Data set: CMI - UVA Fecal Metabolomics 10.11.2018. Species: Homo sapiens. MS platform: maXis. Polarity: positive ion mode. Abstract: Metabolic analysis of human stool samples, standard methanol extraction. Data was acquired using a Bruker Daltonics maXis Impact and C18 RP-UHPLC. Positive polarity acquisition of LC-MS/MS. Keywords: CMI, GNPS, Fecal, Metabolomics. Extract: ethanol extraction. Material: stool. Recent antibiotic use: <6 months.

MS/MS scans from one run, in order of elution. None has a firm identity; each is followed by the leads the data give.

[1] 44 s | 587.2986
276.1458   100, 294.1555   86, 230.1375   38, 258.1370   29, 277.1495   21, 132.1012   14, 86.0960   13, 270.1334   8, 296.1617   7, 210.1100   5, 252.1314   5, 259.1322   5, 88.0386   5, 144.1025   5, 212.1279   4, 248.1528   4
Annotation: Possibly a dimer of the ion at 294.1555. By mass alone: 132.1012 C6H14NO2+, 86.0960 C5H12N+. No formula scored well. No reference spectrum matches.

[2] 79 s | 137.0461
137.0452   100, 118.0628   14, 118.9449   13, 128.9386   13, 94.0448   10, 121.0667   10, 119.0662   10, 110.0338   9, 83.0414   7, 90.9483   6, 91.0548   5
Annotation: Tentative composition C5H5N4O+. This spectrum alone may not be enough to confirm it.

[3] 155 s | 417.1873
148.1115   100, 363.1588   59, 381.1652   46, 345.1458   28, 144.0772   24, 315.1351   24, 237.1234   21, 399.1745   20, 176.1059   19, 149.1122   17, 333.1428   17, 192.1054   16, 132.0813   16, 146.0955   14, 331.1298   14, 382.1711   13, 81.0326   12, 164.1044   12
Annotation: Mass differences fit 2 H2O to 381.1652, C6H12O6 to 237.1234. By mass alone: 148.1115 C10H14N+. No formula scored well. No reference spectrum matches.

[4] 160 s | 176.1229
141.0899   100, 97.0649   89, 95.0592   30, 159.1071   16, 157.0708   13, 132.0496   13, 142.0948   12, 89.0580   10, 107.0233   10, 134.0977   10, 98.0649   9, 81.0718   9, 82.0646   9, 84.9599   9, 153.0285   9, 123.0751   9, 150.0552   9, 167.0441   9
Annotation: No formula scored well. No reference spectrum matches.

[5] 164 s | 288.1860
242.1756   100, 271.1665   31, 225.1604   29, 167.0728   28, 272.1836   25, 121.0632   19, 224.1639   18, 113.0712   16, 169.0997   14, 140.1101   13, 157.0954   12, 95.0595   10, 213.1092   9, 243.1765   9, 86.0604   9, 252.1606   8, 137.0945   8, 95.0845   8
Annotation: By mass alone: 113.0712 C5H9N2O+. No formula scored well. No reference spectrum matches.

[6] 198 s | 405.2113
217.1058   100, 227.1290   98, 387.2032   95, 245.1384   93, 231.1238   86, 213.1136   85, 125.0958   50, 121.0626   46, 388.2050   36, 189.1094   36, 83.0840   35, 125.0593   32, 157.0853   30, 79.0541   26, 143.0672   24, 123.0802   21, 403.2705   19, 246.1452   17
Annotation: Tentative composition C19H33O9+. This scan alone may not settle the call.

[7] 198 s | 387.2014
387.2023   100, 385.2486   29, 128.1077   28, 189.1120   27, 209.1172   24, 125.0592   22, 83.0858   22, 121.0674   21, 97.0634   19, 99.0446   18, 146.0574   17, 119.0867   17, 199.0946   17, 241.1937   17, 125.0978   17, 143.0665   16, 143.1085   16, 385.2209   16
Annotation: Tentative composition C19H31O8+. This ion alone may not settle the call.

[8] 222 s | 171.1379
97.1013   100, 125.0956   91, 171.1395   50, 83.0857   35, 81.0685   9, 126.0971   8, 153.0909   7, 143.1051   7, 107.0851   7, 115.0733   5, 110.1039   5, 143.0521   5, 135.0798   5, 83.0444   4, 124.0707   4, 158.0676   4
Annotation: Mass differences fit C2H6O to 125.0956. Candidate ion formulas, none certain: C10H19O2+ (score 0.66, explains 47%). Assuming C10H19O2+: main product ions: 125.0956 C8H13O+, 107.0851 C8H11+, 97.1013 C7H13+, 83.0857 C6H11+. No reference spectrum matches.

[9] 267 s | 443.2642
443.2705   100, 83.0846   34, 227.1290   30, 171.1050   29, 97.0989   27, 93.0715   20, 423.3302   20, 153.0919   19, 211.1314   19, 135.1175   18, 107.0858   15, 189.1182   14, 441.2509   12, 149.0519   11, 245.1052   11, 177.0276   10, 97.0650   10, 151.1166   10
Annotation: By mass alone: 107.0858 C8H11+, 97.0650 C6H9O+. No formula scored well. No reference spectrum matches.

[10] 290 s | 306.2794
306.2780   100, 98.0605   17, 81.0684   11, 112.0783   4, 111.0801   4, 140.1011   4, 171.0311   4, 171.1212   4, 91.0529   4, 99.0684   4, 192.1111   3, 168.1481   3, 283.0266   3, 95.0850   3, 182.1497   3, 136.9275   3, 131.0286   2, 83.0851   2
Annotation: The ion is C20H36NO+.

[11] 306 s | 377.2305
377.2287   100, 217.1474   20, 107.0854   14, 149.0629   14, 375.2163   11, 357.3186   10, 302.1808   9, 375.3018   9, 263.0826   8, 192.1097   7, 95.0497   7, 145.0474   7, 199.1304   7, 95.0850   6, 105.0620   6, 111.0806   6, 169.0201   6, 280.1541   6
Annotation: By mass alone: 111.0806 C7H11O+, 107.0854 C8H11+, 95.0850 C7H11+. No formula scored well. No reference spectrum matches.
